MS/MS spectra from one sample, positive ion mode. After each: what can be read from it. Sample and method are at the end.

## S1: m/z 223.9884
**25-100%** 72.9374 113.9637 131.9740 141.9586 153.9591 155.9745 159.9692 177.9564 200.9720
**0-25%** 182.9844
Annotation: Likely inorganic or metal-containing ion. Observed at 411 s.

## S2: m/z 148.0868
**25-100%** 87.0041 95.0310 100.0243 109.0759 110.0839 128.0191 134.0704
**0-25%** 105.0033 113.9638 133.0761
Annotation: Ion formula probably C8H10N3+. This scan alone may not settle the call. Much of the strong signal is not assigned to this ion. Observed at 410 s.

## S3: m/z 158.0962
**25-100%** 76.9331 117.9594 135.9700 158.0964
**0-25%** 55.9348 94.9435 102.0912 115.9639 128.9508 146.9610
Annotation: Likely inorganic or metal-containing ion. Observed at 410 s.

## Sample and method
Source given for the study: food fermentation metagenome
Instrument: Q Exactive
Preparation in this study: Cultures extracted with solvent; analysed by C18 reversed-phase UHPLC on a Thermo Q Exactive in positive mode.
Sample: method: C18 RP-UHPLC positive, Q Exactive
Study: cheese cultures - Jan 2018
Accession: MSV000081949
